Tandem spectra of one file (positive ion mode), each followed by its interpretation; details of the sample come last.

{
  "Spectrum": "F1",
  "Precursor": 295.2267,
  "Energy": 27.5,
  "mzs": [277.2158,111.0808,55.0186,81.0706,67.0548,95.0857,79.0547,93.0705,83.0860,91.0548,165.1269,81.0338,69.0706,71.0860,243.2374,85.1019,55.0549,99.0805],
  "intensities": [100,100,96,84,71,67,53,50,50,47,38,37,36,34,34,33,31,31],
  "label": ["","C7H11O+","C3H3O+","C6H9+","C5H7+","C7H11+","C6H7+","C7H9+","C6H11+","C7H7+","C11H17O+","C5H5O+","C5H9+","C5H11+","","C6H13+","C4H7+","C6H11O+"]
}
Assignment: Best ion formula, uncertain: C18H31O3+. The call may need more than this one scan. Confidence 0.70.

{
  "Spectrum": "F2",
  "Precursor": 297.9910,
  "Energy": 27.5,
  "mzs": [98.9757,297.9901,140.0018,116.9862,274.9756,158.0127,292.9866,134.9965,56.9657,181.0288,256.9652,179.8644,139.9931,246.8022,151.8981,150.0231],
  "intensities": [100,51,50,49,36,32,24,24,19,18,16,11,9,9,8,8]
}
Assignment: Likely inorganic or metal-containing ion. Confidence 0.80.

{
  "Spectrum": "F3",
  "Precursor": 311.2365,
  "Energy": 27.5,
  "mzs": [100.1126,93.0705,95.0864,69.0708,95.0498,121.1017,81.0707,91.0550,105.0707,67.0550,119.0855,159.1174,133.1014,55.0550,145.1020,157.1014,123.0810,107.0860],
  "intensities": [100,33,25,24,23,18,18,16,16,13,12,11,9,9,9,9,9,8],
  "label": ["","C7H9+","C7H11+","C5H9+","C6H7O+","C9H13+","C6H9+","C7H7+","C8H9+","C5H7+","C9H11+","C12H15+","C10H13+","C4H7+","C11H13+","C12H13+","C8H11O+","C8H11+"]
}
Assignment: Best ion formula, uncertain: C22H31O+. Confidence 0.76.

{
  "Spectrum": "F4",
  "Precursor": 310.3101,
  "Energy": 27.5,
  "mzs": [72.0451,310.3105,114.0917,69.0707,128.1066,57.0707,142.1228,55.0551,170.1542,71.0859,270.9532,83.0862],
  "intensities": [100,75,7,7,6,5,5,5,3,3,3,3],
  "label": ["C3H6NO+","precursor","C6H12NO+","C5H9+","C7H14NO+","C4H9+","C8H16NO+","C4H7+","","","",""]
}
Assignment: Likely the lipid FA 18:1 amide of dimethylamine (C20H39NO, [M+H]+). Confidence 0.76.

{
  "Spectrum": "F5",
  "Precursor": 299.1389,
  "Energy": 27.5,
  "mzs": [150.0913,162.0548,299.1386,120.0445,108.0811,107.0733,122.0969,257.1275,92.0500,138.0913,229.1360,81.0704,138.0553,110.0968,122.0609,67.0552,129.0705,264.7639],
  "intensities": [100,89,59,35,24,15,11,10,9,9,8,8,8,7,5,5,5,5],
  "label": ["C9H12NO+","C9H8NO2+","precursor","C7H6NO+","C7H10N+","C7H9N+•","C8H12N+","","C6H6N+","C8H12NO+","","C6H9+","C7H8NO2+","C7H12N+","C7H8NO+","C5H7+","C10H9+",""]
}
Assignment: Best ion formula, uncertain: C17H19N2O3+. The call may need more than this one scan. Confidence 0.73.

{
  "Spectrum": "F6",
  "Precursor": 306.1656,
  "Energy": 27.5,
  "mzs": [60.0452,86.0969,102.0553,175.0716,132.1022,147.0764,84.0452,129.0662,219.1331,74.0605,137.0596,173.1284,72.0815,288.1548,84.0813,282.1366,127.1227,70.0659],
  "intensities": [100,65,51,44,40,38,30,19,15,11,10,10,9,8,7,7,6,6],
  "label": ["C2H6NO+","C5H12N+","C4H8NO2+","C6H11N2O4+","C6H14NO2+","C5H11N2O3+","C4H6NO+","C5H9N2O2+","","C3H8NO+","C8H9O2+","C8H17N2O2+","C4H10N+","","C5H10N+","","C7H15N2+","C4H8N+"]
}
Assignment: Tentatively Ser-Ser-Ile, CCC(C)C(NC(=O)C(CO)NC(=O)C(N)CO)C(=O)O or a related isomer (C12H23N3O6, [M+H]+). Confidence 0.51.
Possible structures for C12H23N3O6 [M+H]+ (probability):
- Ser-Ser-Leu, CC(C)CC(NC(=O)C(CO)NC(=O)C(N)CO)C(=O)O: 0.30
- Ser-Ser-Ile, CCC(C)C(NC(=O)C(CO)NC(=O)C(N)CO)C(=O)O: 0.17
- something else: 0.53

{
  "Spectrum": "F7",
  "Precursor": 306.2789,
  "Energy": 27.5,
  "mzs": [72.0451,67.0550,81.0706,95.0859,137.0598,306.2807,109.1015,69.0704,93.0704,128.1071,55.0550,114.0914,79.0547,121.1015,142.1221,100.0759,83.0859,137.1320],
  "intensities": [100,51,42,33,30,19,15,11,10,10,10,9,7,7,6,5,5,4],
  "label": ["C3H6NO+","C5H7+","C6H9+","C7H11+","","precursor","C8H13+","C5H9+","C7H9+","C7H14NO+","C4H7+","C6H12NO+","C6H7+","C9H13+","C8H16NO+","C5H10NO+","C6H11+","C10H17+"]
}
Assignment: Likely the lipid FA 18:3 amide of dimethylamine (C20H35NO, [M+H]+). Confidence 0.80.

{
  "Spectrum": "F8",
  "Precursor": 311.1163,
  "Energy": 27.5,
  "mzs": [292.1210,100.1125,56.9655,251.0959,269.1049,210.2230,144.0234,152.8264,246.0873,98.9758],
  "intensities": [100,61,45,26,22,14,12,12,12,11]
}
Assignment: Neutral losses: C2H4O2 to 251.0959. By mass alone: 100.1125 C6H14N+.

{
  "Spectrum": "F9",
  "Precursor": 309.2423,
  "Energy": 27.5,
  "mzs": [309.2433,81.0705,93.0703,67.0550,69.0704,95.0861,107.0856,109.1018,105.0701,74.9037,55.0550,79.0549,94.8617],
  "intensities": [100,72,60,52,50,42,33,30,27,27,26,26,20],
  "label": ["precursor","C6H9+","C7H9+","C5H7+","C5H9+","C7H11+","C8H11+","C8H13+","C8H9+","","C4H7+","C6H7+",""]
}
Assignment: A weak lead: MG 16:2, C19H34O4, [M+H-H2O]+. Confidence 0.55.

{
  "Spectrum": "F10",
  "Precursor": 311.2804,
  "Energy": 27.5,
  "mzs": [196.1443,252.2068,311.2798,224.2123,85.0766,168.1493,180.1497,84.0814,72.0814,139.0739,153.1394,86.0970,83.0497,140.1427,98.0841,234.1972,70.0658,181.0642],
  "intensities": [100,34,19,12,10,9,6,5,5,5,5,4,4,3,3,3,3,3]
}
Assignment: Neutral losses: C3H9N to 252.2068. By mass alone: 168.1493 C9H18N3+, 85.0766 C4H9N2+, 84.0814 C5H10N+. Ranked ion formulas (unconfirmed): C17H35N4O+ (score 0.47, explains 88%).

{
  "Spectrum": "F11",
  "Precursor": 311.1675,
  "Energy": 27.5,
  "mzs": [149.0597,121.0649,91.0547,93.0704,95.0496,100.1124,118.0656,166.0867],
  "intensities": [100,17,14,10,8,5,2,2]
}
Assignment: Ranked ion formulas (unconfirmed): C17H27O3S+ (score 0.52, explains 70%). Under C17H27O3S+: main product ions: 149.0597 C9H9O2+, 121.0649 C8H9O+, 95.0496 C6H7O+, 93.0704 C7H9+, 91.0547 C7H7+.

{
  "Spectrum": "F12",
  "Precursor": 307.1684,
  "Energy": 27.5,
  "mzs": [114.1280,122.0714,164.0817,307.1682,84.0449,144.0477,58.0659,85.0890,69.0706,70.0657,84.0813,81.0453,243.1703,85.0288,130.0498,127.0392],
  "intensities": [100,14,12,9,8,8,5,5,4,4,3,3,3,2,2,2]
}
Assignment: By mass alone: 122.0714 C6H8N3+, 114.1280 C7H16N+, 84.0449 C4H6NO+. Ranked ion formulas (unconfirmed): C13H27N2O4S+ (score 0.37, explains 76%).

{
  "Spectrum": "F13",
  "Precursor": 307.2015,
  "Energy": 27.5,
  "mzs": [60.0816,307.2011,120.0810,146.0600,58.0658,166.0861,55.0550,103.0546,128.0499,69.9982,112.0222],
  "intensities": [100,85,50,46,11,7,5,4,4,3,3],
  "label": ["C3H10N+","precursor","C8H10N+","C9H8NO+","C3H8N+","C9H12NO2+","C4H7+","C8H7+","","",""]
}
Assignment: C17H27N2O3+; most likely C17H26N2O3 as [M+H]+. No structure assigned. Confidence 0.73.
Possible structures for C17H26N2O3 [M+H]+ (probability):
- CCCCOC(=O)NC(Cc1ccccc1)C(=O)NC(C)C: 0.12
- something else: 0.88

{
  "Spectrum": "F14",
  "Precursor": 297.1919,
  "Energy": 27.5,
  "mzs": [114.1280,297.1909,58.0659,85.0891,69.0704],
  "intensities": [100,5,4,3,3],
  "label": ["C7H16N+","precursor","C3H8N+","",""]
}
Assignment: Best ion formula, uncertain: C14H25N4O3+. Confidence 0.74.

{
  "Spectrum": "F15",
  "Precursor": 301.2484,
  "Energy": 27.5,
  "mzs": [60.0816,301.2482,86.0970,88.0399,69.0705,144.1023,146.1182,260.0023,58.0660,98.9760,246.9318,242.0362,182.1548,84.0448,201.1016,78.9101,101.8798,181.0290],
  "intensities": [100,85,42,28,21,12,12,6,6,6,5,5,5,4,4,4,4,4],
  "label": ["C3H10N+","precursor","C5H12N+","C3H6NO2+","C5H9+","C7H14NO2+","C7H16NO2+","","C3H8N+","","","","C11H20NO+","C4H6NO+","","","",""]
}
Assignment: Best ion formula, uncertain: C16H33N2O3+. Confidence 0.77.

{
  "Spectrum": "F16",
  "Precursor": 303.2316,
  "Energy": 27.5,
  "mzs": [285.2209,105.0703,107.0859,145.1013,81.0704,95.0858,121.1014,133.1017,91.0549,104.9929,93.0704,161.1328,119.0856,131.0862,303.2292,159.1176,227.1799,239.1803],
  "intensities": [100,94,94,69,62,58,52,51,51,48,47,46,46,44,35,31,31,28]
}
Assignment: Neutral losses: H2O to 285.2209. By mass alone: 161.1328 C12H17+, 159.1176 C12H15+, 145.1013 C11H13+, 133.1017 C10H13+, 131.0862 C10H11+, 121.1014 C9H13+, 119.0856 C9H11+, 107.0859 C8H11+, 105.0703 C8H9+, 95.0858 C7H11+, 93.0704 C7H9+, 91.0549 C7H7+, 81.0704 C6H9+. Commonly read as 91.0549 (benzyl or tropylium), though other structures fit.

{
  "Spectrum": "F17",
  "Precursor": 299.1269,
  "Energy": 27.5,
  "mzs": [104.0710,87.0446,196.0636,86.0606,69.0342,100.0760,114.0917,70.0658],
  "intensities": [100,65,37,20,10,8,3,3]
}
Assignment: By mass alone: 104.0710 C4H10NO2+, 100.0760 C5H10NO+, 87.0446 C4H7O2+, 86.0606 C4H8NO+. Ranked ion formulas (unconfirmed): C13H20ClN4O2+ (score 0.30, explains 89%).

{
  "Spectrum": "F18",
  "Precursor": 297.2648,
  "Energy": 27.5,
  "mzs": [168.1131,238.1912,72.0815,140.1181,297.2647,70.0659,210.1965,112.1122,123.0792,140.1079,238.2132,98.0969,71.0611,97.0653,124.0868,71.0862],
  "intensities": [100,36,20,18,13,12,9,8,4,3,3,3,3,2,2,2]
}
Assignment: Neutral losses: C3H9N to 238.1912. By mass alone: 168.1131 C8H14N3O+, 140.1181 C7H14N3+, 112.1122 C7H14N+. Ranked ion formulas (unconfirmed): C16H33N4O+ (score 0.40, explains 71%).

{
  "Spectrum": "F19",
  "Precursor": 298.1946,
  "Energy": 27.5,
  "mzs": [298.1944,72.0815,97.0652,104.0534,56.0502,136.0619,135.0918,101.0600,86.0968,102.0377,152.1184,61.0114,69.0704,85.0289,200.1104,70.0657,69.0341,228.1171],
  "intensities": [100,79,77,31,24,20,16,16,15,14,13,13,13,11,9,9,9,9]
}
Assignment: By mass alone: 152.1184 C8H14N3+, 135.0918 C8H11N2+, 97.0652 C6H9O+, 86.0968 C5H12N+, 85.0289 C4H5O2+, 70.0657 C4H8N+, 69.0704 C5H9+, 69.0341 C4H5O+. Commonly read as 86.0968 (leucine or isoleucine immonium), though other structures fit.

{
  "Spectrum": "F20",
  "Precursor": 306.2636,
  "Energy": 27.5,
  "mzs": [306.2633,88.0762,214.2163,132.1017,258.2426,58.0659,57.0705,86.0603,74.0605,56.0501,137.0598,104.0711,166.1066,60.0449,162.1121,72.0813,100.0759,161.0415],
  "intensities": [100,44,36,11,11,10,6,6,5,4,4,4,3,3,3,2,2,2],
  "label": ["precursor","C4H10NO+","C13H28NO+ loss of C3H8O3","C6H14NO2+","C15H32NO2+ loss of CH4O2","C3H8N+","C4H9+","C4H8NO+","C3H8NO+","C3H6N+","","C4H10NO2+","","C2H6NO+","C7H16NO3+","C4H10N+","C5H10NO+",""]
}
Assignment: Best ion formula, uncertain: C16H36NO4+. Confidence 0.89.
Possible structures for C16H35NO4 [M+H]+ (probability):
- 3-[decyl(2,3-dihydroxypropyl)amino]propane-1,2-diol, CCCCCCCCCCN(CC(O)CO)CC(O)CO: 0.09
- CCCCCCCCCC[N+]([O-])(CCO)CCOCCO (in silico): 0.06
- something else: 0.85

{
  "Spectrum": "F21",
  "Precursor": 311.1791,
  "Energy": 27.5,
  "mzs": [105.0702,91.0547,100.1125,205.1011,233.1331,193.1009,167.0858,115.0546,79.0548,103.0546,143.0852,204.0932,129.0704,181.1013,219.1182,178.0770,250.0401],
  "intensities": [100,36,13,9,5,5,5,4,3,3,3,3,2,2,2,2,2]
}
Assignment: By mass alone: 105.0702 C8H9+, 100.1125 C6H14N+, 91.0547 C7H7+. Commonly read as 91.0547 (benzyl or tropylium), though other structures fit.

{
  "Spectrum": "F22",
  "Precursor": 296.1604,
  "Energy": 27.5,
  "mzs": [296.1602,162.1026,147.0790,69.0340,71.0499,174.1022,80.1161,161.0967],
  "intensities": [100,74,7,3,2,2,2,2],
  "label": ["precursor","C9H12N3+","","","","","",""]
}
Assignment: C14H22N3O4+; most likely C14H21N3O4 as [M+H]+. No structure assigned. Confidence 0.79.
Possible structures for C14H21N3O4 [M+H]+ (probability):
- Cc1cc2nc(N)n(CC(O)C(O)C(O)CO)c2cc1C (in silico): 0.19
- something else: 0.81

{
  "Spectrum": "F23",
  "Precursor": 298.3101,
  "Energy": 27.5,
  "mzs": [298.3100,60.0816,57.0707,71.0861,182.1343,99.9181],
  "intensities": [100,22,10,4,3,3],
  "label": ["precursor","C3H10N+","C4H9+","C5H11+","",""]
}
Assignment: C19H40NO+; most likely C19H39NO as [M+H]+. No structure assigned. Confidence 0.76.
Possible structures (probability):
- trimethyl(5-oxohexadecyl)azanium, CCCCCCCCCCCC(=O)CCCC[N+](C)(C)C as [M]+: 0.06
- Tridemorph, CCCCCCCCCCCCCN1CC(C)OC(C)C1 as [M+H]+: 0.03
- trimethyl(8-oxohexadecyl)azanium, CCCCCCCCC(=O)CCCCCCC[N+](C)(C)C as [M]+: 0.03
- something else: 0.88

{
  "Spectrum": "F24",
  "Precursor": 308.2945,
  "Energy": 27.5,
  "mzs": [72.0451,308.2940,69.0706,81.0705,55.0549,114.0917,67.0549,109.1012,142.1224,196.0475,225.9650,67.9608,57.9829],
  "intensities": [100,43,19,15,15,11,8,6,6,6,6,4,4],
  "label": ["C3H6NO+","precursor","C5H9+","C6H9+","C4H7+","C6H12NO+","C5H7+","C8H13+","C8H16NO+","","","",""]
}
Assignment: A weak lead: FA 18:2 amide of dimethylamine, C20H37NO, [M+H]+. Confidence 0.63.

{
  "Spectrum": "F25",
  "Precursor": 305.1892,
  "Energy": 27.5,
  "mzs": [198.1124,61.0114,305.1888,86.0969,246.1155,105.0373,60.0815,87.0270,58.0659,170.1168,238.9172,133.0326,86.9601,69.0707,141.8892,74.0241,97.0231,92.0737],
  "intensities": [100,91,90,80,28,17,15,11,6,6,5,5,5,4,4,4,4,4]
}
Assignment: Neutral losses: C3H9N to 246.1155. By mass alone: 86.0969 C5H12N+. Commonly read as 86.0969 (leucine or isoleucine immonium), though other structures fit.

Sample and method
Organism listed for the study: Physcomitrium patens
MS platform: Q Exactive
Data set: Reference metabolome of Physcomitrium patens, several tissues, redundant spectra removed
